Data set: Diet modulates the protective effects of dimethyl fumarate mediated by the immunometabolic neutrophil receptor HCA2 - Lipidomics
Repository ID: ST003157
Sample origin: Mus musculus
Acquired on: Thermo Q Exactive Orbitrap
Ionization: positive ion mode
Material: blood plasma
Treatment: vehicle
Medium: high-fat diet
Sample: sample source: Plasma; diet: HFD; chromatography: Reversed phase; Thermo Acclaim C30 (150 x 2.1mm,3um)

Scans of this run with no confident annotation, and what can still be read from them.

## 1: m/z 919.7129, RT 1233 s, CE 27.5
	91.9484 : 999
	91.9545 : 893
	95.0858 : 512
Composition C57H100KO6+; not identified further. This ion alone may not settle the call. Some main peaks are unassigned, so the spectrum may be mixed.

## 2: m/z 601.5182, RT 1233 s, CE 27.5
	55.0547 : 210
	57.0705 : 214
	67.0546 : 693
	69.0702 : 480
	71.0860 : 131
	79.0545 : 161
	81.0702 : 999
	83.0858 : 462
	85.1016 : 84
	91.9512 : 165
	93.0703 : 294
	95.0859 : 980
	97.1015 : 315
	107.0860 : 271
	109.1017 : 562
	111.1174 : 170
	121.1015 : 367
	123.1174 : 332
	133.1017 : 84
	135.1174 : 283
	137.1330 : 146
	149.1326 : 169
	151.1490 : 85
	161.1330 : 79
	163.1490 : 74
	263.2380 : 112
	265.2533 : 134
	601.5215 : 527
Likely formula C39H70O5 ([M+H-H2O]+, ion C39H69O4+). Likely class: Glycerolipids. Estimated probability 0.90.
Assigned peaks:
601.5215: C39H69O4+ precursor
265.2533: C18H33O+
263.2380: C18H31O+
163.1490: C12H19+
161.1330: C12H17+
151.1490: C11H19+
149.1326: C11H17+
137.1330: C10H17+
135.1174: C10H15+
133.1017: C10H13+
123.1174: C9H15+
121.1015: C9H13+
111.1174: C8H15+
109.1017: C8H13+
107.0860: C8H11+
97.1015: C7H13+
95.0859: C7H11+
93.0703: C7H9+
85.1016: C6H13+
83.0858: C6H11+
81.0702: C6H9+
79.0545: C6H7+
71.0860: C5H11+
69.0702: C5H9+
67.0546: C5H7+
57.0705: C4H9+
55.0547: C4H7+

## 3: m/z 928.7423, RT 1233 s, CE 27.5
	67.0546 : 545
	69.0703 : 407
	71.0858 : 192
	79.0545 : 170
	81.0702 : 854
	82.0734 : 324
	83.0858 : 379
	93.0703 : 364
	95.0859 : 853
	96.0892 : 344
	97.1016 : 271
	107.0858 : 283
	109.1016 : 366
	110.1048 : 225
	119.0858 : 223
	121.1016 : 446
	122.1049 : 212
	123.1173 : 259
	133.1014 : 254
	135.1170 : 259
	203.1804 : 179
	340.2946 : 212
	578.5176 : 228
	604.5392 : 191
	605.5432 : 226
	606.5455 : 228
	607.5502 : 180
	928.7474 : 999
Ion formula probably C59H100NaO6+. The spectrum may be mixed.

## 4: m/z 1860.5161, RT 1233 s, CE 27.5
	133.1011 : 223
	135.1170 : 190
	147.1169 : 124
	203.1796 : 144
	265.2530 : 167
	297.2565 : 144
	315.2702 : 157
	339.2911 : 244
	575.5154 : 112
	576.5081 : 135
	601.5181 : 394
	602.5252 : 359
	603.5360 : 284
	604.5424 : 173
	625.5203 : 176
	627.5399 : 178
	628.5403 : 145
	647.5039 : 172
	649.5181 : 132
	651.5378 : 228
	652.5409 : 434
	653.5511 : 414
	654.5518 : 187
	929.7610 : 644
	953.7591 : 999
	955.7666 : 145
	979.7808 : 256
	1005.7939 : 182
Ion formula probably C120H204NaO12+. This ion alone may not settle the call. Some main peaks are unassigned, so the spectrum may be mixed.

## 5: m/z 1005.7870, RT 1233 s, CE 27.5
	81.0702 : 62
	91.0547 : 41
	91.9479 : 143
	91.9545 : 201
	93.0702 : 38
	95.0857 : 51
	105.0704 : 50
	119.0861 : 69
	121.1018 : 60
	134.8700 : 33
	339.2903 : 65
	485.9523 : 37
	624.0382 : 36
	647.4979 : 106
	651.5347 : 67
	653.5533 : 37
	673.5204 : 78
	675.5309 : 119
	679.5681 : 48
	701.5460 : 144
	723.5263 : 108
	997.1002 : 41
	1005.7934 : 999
Composition C65H106NaO6+; not identified further. Likely class: Glycerolipids. This ion alone may not settle the call. Estimated probability 0.96.
Assigned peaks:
1005.7934: C65H106NaO6+ precursor
701.5460: C45H74NaO4+
675.5309: C43H72NaO4+
121.1018: C9H13+
119.0861: C9H11+
105.0704: C8H9+
95.0857: C7H11+
93.0702: C7H9+
91.0547: C7H7+
81.0702: C6H9+

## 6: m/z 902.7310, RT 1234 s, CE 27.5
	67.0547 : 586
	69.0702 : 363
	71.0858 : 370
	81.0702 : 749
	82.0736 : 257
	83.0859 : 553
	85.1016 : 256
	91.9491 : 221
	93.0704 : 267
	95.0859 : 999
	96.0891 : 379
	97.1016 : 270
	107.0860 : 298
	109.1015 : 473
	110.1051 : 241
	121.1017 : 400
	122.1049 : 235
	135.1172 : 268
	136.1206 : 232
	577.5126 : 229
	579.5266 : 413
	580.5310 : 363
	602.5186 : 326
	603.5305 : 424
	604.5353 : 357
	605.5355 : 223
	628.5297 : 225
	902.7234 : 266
Low-mass fragments fit 135.1172 C10H15+, 121.1017 C9H13+, 109.1015 C8H13+, 107.0860 C8H11+, 97.1016 C7H13+, 95.0859 C7H11+, 93.0704 C7H9+, 85.1016 C6H13+, 83.0859 C6H11+, 81.0702 C6H9+, 71.0858 C5H11+, 69.0702 C5H9+, 67.0547 C5H7+. No formula scored well. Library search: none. The spectrum may be mixed.

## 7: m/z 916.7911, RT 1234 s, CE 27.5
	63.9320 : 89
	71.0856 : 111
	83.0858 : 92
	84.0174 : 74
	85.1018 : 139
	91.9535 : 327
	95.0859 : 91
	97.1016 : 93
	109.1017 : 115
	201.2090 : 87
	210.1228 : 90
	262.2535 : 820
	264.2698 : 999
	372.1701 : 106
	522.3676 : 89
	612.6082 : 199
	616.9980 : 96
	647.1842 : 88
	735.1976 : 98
Low-mass fragments fit 109.1017 C8H13+, 97.1016 C7H13+, 95.0859 C7H11+, 85.1018 C6H13+, 83.0858 C6H11+, 71.0856 C5H11+. No formula scored well. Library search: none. The spectrum may be mixed.

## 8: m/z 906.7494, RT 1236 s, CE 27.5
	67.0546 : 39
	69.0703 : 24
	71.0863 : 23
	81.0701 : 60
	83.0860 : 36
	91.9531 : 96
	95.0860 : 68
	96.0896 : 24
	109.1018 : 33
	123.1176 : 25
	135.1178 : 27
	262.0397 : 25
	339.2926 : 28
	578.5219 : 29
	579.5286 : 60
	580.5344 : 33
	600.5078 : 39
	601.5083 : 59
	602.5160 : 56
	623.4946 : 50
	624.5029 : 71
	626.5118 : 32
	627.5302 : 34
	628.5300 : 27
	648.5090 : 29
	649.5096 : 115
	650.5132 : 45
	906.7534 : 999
Ion formula probably C58H100NO6+. Estimated probability 0.56.
Assigned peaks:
906.7534: C58H100NO6+ precursor
649.5096: C42H67NO4+•
648.5090: C43H68O4+•
628.5300: C40H70NO4+
626.5118: C40H68NO4+
624.5029: C40H66NO4+
623.4946: C40H65NO4+•
602.5160: C38H68NO4+
601.5083: C38H67NO4+•
580.5344: C36H70NO4+
135.1178: C10H15+
123.1176: C9H15+
109.1018: C8H13+
95.0860: C7H11+
83.0860: C6H11+
81.0701: C6H9+
71.0863: C5H11+
69.0703: C5H9+
67.0546: C5H7+

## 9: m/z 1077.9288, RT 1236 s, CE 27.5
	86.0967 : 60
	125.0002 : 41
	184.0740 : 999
Ion formula probably C65H126N2O7P+. Estimated probability 0.64.
Assigned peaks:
184.0740: C5H15NO4P+
125.0002: C2H6O4P+
86.0967: C5H12N+

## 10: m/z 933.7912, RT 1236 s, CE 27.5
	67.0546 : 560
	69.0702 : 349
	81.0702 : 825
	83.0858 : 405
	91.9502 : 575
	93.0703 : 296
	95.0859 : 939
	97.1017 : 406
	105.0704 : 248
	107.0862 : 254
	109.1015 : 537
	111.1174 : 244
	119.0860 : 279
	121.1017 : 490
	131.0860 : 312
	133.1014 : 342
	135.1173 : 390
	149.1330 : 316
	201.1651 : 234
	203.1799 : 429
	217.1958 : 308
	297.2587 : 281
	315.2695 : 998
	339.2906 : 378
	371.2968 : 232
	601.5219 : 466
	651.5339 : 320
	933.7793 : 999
Ion formula probably C61H105O6+.
Assigned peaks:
651.5339: C43H71O4+
601.5219: C39H69O4+
371.2968: C25H39O2+
339.2906: C21H39O3+
315.2695: C22H35O+
297.2587: C22H33+
217.1958: C16H25+
203.1799: C15H23+
201.1651: C15H21+
149.1330: C11H17+
135.1173: C10H15+
133.1014: C10H13+
131.0860: C10H11+
121.1017: C9H13+
119.0860: C9H11+
111.1174: C8H15+
109.1015: C8H13+
107.0862: C8H11+
105.0704: C8H9+
97.1017: C7H13+
95.0859: C7H11+
93.0703: C7H9+
83.0858: C6H11+
81.0702: C6H9+
69.0702: C5H9+
67.0546: C5H7+

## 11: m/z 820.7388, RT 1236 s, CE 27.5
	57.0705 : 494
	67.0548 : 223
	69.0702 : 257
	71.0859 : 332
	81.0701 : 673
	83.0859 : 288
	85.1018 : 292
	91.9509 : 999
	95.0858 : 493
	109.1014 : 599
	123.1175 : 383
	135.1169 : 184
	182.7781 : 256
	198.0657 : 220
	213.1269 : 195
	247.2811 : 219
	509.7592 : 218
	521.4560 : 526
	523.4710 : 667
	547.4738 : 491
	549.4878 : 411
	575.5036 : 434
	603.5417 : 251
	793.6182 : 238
Composition C51H98NO6+; not identified further. Likely class: Glycerolipids. Estimated probability 1.00.
Assigned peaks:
575.5036: C37H67O4+
549.4878: C35H65O4+
547.4738: C35H63O4+
523.4710: C33H63O4+
521.4560: C33H61O4+
213.1269: C15H17O+
135.1169: C10H15+
123.1175: C9H15+
109.1014: C8H13+
95.0858: C7H11+
85.1018: C6H13+
83.0859: C6H11+
81.0701: C6H9+
71.0859: C5H11+
69.0702: C5H9+
67.0548: C5H7+
57.0705: C4H9+

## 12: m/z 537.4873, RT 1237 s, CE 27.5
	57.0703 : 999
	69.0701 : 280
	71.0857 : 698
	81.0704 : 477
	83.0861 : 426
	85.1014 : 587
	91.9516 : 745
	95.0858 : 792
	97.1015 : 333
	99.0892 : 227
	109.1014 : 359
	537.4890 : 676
Ion formula probably C34H65O4+.
Assigned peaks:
537.4890: C34H65O4+ precursor
109.1014: C8H13+
97.1015: C7H13+
95.0858: C7H11+
85.1014: C6H13+
83.0861: C6H11+
81.0704: C6H9+
71.0857: C5H11+
69.0701: C5H9+
57.0703: C4H9+

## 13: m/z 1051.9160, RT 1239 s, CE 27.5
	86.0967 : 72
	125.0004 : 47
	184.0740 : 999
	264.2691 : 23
Likely formula C63H120NO7P ([M+NH4]+, ion C63H124N2O7P+). Estimated probability 0.72.
Assigned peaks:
184.0740: C5H15NO4P+
125.0004: C2H6O4P+
86.0967: C5H12N+
Structure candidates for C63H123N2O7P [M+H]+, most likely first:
0.06 CCCCCCCCC=CCCCCCCCCCCCCCC(=O)OC(C=CCCCCCCCCCCCCC)C(COP(=O)([O-])OCC[N+](C)(C)C)NC(=O)CCCCCCCCCCCCCCC
0.04 CCCCCCCCC=CCCCCCCCCCCCC(=O)OC(C=CCCCCCCCCCCCCC)C(COP(=O)([O-])OCC[N+](C)(C)C)NC(=O)CCCCCCCCCCCCCCCCC
0.90 not listed

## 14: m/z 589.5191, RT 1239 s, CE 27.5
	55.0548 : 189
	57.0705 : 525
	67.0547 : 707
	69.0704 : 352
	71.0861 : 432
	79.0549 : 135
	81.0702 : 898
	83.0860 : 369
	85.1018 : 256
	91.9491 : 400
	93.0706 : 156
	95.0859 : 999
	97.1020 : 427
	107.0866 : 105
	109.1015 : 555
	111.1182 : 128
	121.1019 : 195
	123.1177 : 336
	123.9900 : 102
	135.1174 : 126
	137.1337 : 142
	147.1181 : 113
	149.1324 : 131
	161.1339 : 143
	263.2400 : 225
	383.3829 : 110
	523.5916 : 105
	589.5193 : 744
Likely formula C38H70O5 ([M+H-H2O]+, ion C38H69O4+). Likely class: Glycerolipids. Estimated probability 0.86.
Assigned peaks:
589.5193: C38H69O4+ precursor
161.1339: C12H17+
149.1324: C11H17+
147.1181: C11H15+
137.1337: C10H17+
135.1174: C10H15+
123.1177: C9H15+
121.1019: C9H13+
111.1182: C8H15+
109.1015: C8H13+
107.0866: C8H11+
97.1020: C7H13+
95.0859: C7H11+
93.0706: C7H9+
85.1018: C6H13+
83.0860: C6H11+
81.0702: C6H9+
79.0549: C6H7+
71.0861: C5H11+
69.0704: C5H9+
67.0547: C5H7+
57.0705: C4H9+
55.0548: C4H7+

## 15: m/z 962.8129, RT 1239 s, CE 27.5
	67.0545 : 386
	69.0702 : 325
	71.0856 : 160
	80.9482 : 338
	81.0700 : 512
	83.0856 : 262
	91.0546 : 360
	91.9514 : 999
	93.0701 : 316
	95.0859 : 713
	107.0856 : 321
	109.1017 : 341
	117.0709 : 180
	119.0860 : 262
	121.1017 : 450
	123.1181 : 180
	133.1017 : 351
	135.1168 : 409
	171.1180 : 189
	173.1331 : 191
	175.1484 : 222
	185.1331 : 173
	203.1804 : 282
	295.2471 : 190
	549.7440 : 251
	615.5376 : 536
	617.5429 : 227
Ion formula probably C62H108NO6+. Estimated probability 0.70.
Assigned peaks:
617.5429: C39H71NO4+•
615.5376: C40H71O4+
203.1804: C15H23+
185.1331: C14H17+
175.1484: C13H19+
173.1331: C13H17+
171.1180: C13H15+
135.1168: C10H15+
133.1017: C10H13+
123.1181: C9H15+
121.1017: C9H13+
119.0860: C9H11+
117.0709: C9H9+
109.1017: C8H13+
107.0856: C8H11+
95.0859: C7H11+
93.0701: C7H9+
91.0546: C7H7+
83.0856: C6H11+
81.0700: C6H9+
71.0856: C5H11+
69.0702: C5H9+
67.0545: C5H7+

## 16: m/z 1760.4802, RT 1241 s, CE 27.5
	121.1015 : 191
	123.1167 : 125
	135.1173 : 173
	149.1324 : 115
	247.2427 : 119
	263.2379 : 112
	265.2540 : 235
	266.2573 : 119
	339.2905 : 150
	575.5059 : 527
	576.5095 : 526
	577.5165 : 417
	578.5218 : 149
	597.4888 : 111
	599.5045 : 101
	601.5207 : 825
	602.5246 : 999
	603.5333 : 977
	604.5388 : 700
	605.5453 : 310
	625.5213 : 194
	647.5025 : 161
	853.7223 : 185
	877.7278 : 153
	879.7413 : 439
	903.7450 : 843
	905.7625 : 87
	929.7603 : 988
Ion formula probably C112H200NaO12+. This ion alone may not settle the call. Some main peaks are unassigned, so the spectrum may be mixed.

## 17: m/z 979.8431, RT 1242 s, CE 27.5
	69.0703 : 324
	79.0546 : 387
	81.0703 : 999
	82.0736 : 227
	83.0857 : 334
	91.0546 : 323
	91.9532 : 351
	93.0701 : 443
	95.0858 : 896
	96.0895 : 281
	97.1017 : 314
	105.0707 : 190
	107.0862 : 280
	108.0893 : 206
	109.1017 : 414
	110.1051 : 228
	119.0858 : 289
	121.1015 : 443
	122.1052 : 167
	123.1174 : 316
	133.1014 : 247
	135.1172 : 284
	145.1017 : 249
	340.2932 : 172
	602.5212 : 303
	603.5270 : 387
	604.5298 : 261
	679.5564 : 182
Ion formula probably C62H111N2O6+. This ion alone may not settle the call. Estimated probability 0.70.
Assigned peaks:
679.5564: C44H73NO4+•
604.5298: C38H70NO4+
603.5270: C41H67N2O+
145.1017: C11H13+
135.1172: C10H15+
133.1014: C10H13+
123.1174: C9H15+
121.1015: C9H13+
119.0858: C9H11+
109.1017: C8H13+
107.0862: C8H11+
105.0707: C8H9+
97.1017: C7H13+
95.0858: C7H11+
93.0701: C7H9+
91.0546: C7H7+
83.0857: C6H11+
81.0703: C6H9+
79.0546: C6H7+
69.0703: C5H9+

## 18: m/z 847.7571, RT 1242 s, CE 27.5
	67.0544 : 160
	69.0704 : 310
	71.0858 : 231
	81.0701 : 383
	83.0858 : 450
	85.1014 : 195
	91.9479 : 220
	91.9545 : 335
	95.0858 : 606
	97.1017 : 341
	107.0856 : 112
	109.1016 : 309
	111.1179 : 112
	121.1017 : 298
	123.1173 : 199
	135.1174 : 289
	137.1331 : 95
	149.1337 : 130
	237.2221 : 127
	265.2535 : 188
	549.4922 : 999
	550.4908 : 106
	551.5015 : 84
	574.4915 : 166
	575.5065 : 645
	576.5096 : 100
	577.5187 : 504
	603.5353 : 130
Ion formula probably C53H100NO6+.

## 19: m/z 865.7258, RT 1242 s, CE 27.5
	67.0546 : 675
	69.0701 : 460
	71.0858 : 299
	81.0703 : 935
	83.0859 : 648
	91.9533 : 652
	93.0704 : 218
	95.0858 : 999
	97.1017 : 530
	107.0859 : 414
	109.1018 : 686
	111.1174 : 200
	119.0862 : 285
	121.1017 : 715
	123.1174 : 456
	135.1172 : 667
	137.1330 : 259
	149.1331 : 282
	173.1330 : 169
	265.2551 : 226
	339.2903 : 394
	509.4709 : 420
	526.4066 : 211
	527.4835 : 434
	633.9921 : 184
Ion formula probably C56H97O6+. Estimated probability 0.55.
Assigned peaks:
527.4835: C36H63O2+
526.4066: C34H54O4+•
509.4709: C36H61O+
339.2903: C21H39O3+
265.2551: C18H33O+
173.1330: C13H17+
149.1331: C11H17+
137.1330: C10H17+
135.1172: C10H15+
123.1174: C9H15+
121.1017: C9H13+
119.0862: C9H11+
111.1174: C8H15+
109.1018: C8H13+
107.0859: C8H11+
97.1017: C7H13+
95.0858: C7H11+
93.0704: C7H9+
83.0859: C6H11+
81.0703: C6H9+
71.0858: C5H11+
69.0701: C5H9+
67.0546: C5H7+
